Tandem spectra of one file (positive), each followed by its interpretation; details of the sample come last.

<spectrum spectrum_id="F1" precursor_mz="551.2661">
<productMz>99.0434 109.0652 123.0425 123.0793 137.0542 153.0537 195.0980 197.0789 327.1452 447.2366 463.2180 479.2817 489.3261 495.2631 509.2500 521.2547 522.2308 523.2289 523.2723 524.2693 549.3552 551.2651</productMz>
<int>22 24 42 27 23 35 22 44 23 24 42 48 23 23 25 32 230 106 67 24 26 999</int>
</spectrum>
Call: Tentative composition C33H35N4O4+. A better scan would help confirm this. RT = 415 s

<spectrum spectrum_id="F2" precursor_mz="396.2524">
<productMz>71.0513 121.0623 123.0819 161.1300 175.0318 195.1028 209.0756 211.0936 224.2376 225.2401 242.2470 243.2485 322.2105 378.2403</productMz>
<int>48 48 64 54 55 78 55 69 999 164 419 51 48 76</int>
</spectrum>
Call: C18H39NO6P+; most likely C18H38NO6P as [M+H]+. No structure assigned. RT = 335 s.
Fragment ions: 224.2376 = C15H30N+; 242.2470 = C15H32NO+; 378.2403 = C18H37NO5P+ loss of H2O

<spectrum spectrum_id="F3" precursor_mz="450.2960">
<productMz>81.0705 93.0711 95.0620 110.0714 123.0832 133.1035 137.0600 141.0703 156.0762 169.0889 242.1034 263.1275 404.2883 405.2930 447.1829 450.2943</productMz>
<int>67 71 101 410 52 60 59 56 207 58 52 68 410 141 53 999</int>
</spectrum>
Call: C24H40N3O5+; most likely C24H39N3O5 as [M+H]+. No structure assigned. A better scan would help confirm this. RT = 252 s.
Fragment ions: 81.0705 = C6H9+; 110.0714 = C5H8N3+; 141.0703 = C11H9+; 156.0762 = C6H10N3O2+; 242.1034 = C11H16NO5+; 263.1275 = C15H19O4+; 404.2883 = C23H38N3O3+ loss of CH2O2; 450.2943 = C24H40N3O5+ (precursor)

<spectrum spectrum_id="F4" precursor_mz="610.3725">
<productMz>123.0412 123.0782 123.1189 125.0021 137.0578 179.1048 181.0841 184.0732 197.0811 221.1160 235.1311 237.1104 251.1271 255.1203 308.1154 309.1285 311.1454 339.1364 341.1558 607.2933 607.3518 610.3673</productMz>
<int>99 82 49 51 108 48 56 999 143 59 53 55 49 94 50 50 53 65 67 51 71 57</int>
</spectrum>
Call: A weak lead: PC 21:1;O2, C29H56NO10P, [M+H]+. RT = 397 s.
Fragment ions: 184.0732 = C5H15NO4P+; 221.1160 = C13H17O3+; 251.1271 = C14H19O4+; 610.3673 = C29H57NO10P+ (precursor)

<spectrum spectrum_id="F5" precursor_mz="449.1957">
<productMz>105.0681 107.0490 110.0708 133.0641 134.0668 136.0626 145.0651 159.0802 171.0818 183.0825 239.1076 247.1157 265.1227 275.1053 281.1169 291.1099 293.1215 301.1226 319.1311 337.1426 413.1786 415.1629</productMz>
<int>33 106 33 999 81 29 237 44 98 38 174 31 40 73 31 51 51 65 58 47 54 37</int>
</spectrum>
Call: C27H29O6+; most likely C27H28O6 as [M+H]+. No structure assigned. RT = 261 s.
Fragment ions: 107.0490 = C7H7O+; 133.0641 = C9H9O+; 145.0651 = C10H9O+; 159.0802 = C11H11O+; 239.1076 = C16H15O2+; 275.1053 = C19H15O2+; 301.1226 = C21H17O2+; 319.1311 = C21H19O3+; 337.1426 = C21H21O4+

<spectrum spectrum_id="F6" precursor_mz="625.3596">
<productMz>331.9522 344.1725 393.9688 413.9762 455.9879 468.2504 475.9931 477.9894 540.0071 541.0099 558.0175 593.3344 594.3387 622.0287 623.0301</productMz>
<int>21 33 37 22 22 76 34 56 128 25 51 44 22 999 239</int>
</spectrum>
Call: The ion is C34H49N4O7+. A better scan would help confirm this. Much of the strong signal is not assigned to this ion. RT = 249 s

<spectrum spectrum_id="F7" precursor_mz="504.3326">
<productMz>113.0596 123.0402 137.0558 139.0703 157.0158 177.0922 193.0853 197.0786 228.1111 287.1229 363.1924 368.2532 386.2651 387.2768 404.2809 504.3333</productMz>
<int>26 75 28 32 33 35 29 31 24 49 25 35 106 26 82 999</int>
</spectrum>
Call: Tentative composition C27H47NNaO6+. A better scan would help confirm this. RT = 286 s.
Fragment ions: 113.0596 = C6H9O2+; 177.0922 = C11H13O2+; 287.1229 = C15H20NaO4+; 386.2651 = C22H37NNaO3+; 404.2809 = C24H38NO4+; 504.3333 = C27H47NNaO6+ (precursor)

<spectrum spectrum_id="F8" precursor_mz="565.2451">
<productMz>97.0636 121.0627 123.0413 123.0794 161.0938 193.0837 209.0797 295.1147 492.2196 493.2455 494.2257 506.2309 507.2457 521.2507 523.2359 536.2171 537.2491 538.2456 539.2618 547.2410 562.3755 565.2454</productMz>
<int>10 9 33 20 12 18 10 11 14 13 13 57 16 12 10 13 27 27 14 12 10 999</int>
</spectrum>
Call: Tentative composition C33H33N4O5+. RT = 412 s.
Ranked candidates for C33H32N4O5 [M+H]+: C=CC1=C(C)c2nc1cc1[nH]c(cc3nc(cc4[nH]c([o+]2)c(C=C)c4C)C(C)=C3CCC(=O)O)c(CCC(=O)[O-])c1C (19%); none of these (81%)
Fragment ions: 123.0794 = C8H11O+; 492.2196 = C32H30NO4+ loss of CH3N3O; 521.2507 = C32H33N4O3+ loss of CO2; 523.2359 = C31H31N4O4+ loss of C2H2O; 536.2171 = C32H30N3O5+ loss of CH3N; 537.2491 = C32H33N4O4+ loss of CO; 565.2454 = C33H33N4O5+ (precursor)

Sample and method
Organism: Ceratotherium simum simum
Instrument: maXis
Preparation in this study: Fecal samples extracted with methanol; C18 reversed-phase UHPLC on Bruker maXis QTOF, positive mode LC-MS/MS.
Material: feces
Extract: methanol
Method: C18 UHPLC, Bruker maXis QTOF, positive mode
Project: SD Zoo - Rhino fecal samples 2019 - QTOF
